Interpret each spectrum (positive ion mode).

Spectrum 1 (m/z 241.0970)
strong (>30%): 223.0864 [C14H11N2O+] 241.0966 [precursor]
medium (5-30%): 181.0755 [C12H9N2+] 195.0920 [C13H11N2+] 213.1013 223.0629 224.8096
weak (<5%): 81.0774 86.0971 130.1553 188.1906 194.9432 224.1086
Annotation?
C14H13N2O2+; most likely C14H12N2O2 as [M+H]+. No structure assigned. (p = 0.81). Elutes at 2.4 min.
Possible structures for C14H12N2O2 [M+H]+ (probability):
  0.15 O=C(O)CCc1nccc2c1[nH]c1ccccc12
  0.85 other

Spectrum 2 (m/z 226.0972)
strong (>30%): 199.0864 [C12H11N2O+]
medium (5-30%): 181.0769 [C12H9N2+] 221.9462 226.0980 [precursor]
What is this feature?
C13H12N3O+; most likely C13H11N3O as [M+H]+. No structure assigned. (p = 0.89). Elutes at 2.4 min.
Possible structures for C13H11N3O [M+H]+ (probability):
  0.26 3,6-diamino-10H-acridin-9-one, Nc1ccc2c(=O)c3ccc(N)cc3[nH]c2c1
  0.74 other

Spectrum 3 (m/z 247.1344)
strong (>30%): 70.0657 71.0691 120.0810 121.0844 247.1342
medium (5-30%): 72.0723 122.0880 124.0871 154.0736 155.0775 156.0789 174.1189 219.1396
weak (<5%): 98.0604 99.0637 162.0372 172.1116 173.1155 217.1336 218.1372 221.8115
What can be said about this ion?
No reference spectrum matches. No confident formula. Losses from the precursor: CO to 219.1396. By mass alone: 124.0871 C6H10N3+. Elutes at 2.5 min.

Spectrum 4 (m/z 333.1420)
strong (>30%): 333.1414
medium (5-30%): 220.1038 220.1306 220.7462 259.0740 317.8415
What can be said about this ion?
Ion formula C15H22N2NaO5+; adduct and structure open. This ion alone may not settle the call. Elutes at 2.5 min.

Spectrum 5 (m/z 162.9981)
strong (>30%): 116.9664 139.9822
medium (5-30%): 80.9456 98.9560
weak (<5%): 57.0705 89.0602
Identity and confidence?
Reads as inorganic or metal-containing ion. (p = 0.80). Elutes at 2.5 min.

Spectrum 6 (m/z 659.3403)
strong (>30%): 70.0657 [C4H8N+] 245.1123 [C8H15N5O4+•]
medium (5-30%): 72.0812 [C4H10N+] 120.0807 [C8H10N+] 171.1125 [C8H15N2O2+] 217.1339 [C13H17N2O+]
weak (<5%): 59.0783 133.0461 399.3289 435.0839 599.3524
Identity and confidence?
[M+H]+ of C32H46N6O9; probably CC(NC(=O)C(N)C(C)C)C(=O)N1CCCC1C(=O)NC(Cc1ccccc1)C(=O)N1CCCC1C(=O)NC(CCC(=O)O)C(=O)O or a near isomer. (p = 0.73). Elutes at 2.5 min.
Possible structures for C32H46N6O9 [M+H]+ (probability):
  0.73 CC(NC(=O)C(N)C(C)C)C(=O)N1CCCC1C(=O)NC(Cc1ccccc1)C(=O)N1CCCC1C(=O)NC(CCC(=O)O)C(=O)O
  0.27 other

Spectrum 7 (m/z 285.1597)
strong (>30%): 120.0809 [C8H10N+] 121.0649 [C8H9O+]
medium (5-30%): 138.0912 [C8H12NO+] 267.1125
weak (<5%): 223.0871 285.1590 [precursor]
Identity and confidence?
[M+H]+ of C17H20N2O2; best candidate, uncertain: 2-amino-N-[2-(4-hydroxyphenyl)ethyl]-3-phenylpropanamide, NC(Cc1ccccc1)C(=O)NCCc1ccc(O)cc1. (p = 0.63). Elutes at 2.5 min.
Possible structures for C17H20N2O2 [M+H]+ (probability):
  0.63 2-amino-N-[2-(4-hydroxyphenyl)ethyl]-3-phenylpropanamide, NC(Cc1ccccc1)C(=O)NCCc1ccc(O)cc1
  0.37 other

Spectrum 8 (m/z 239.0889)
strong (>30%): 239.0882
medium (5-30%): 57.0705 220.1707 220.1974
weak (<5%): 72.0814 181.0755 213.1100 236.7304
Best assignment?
Ion formula C10H16NaO5+; adduct and structure open. This ion alone may not settle the call. Elutes at 2.5 min.

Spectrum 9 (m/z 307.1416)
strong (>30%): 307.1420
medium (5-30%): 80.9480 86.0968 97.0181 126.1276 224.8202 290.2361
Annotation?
Ion formula C17H20N2NaO2+; adduct and structure open. This ion alone may not settle the call. Elutes at 2.5 min.

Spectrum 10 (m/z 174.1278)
strong (>30%): 174.1277 [precursor]
medium (5-30%): 57.0341 72.0813 [C4H10N+] 118.0653 [C8H8N+] 132.0808 [C9H10N+] 159.1045 [C11H13N+•]
weak (<5%): 57.0703 [C4H9+] 88.0220 118.0743 129.0708 [C10H9+] 131.0733 144.0810 [C10H10N+] 145.0888 [C10H11N+•] 146.0602 146.0813
Which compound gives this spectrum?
Likely 2,2,4-Trimethyl-1,2-dihydroquinoline, CC1=CC(C)(C)Nc2ccccc21 (C12H15N, [M+H]+). (p = 0.75). Elutes at 2.6 min.
Possible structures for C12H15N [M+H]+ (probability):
  0.75 2,2,4-Trimethyl-1,2-dihydroquinoline, CC1=CC(C)(C)Nc2ccccc21
  0.25 other

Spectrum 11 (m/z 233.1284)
strong (>30%): 84.0449 [C4H6NO+] 105.0702 [C8H9+] 122.0965 [C8H12N+]
medium (5-30%): 233.1292 [precursor]
weak (<5%): 69.0754 177.2090 178.9084 224.8004 224.8239
Identity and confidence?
Likely 5-oxo-N-(2-phenylethyl)pyrrolidine-2-carboxamide, O=C1CCC(C(=O)NCCc2ccccc2)N1 (C13H16N2O2, [M+H]+). Likely class: Carboxylic acids and derivatives. (p = 0.75). Elutes at 2.6 min.
Possible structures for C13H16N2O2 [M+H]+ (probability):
  0.75 5-oxo-N-(2-phenylethyl)pyrrolidine-2-carboxamide, O=C1CCC(C(=O)NCCc2ccccc2)N1
  0.25 other

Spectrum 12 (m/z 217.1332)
strong (>30%): 70.0657 [C4H8N+] 120.0809 [C8H10N+] 172.1119 [C12H14N+] 217.1331 [precursor]
medium (5-30%): 105.0702 [C8H9+] 111.0443 148.0756 [C9H10NO+] 155.0703 173.0808
weak (<5%): 82.0656 83.0496 101.0601 103.0547 106.0653 129.0545 131.0495 160.1120 170.0964 189.1383 [C12H17N2+]
Identity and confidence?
C13H17N2O+; most likely C13H16N2O as [M+H]+. No structure assigned. (p = 0.76). Elutes at 2.6 min.

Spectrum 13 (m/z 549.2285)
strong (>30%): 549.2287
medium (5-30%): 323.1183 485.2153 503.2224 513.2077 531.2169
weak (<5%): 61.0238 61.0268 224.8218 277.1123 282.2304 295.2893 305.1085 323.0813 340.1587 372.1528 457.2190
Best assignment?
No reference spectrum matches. No confident formula. Losses from the precursor: 2 H2O to 513.2077, CH2O2 to 503.2224. Elutes at 2.6 min.

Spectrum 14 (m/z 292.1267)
strong (>30%): 70.0406 292.1263 [precursor]
medium (5-30%): 109.0374 [C3H6N2NaO+] 125.0154 178.0832 220.1051 [C9H15N3NaO2+] 220.1312 [C11H19NNaO2+]
weak (<5%): 86.8976 150.9732 169.1475 253.8235
What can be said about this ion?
Best ion formula, uncertain: C12H19N3NaO4+. A better scan would help confirm this. (p = 0.88). Elutes at 2.7 min.

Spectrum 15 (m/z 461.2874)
strong (>30%): 110.0715 [C5H8N3+]
medium (5-30%): 70.0656 [C4H8N+] 86.0967 [C5H12N+] 178.1334 [C10H16N3+] 183.1484 211.1435 [C11H19N2O2+] 223.1543 228.1712 [C11H22N3O2+] 251.1490 279.1440 296.3339 348.2022 [C17H26N5O3+] 392.2266
weak (<5%): 152.1370
Best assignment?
Best ion formula, uncertain: C23H37N6O4+. A better scan would help confirm this. (p = 0.73). Elutes at 2.7 min.

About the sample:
Sample origin: Escherichia coli
Instrument: Q Exactive HF
Preparation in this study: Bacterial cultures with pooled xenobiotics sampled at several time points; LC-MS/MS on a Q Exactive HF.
Method: Q Exactive HF
Time: time point 5
Project: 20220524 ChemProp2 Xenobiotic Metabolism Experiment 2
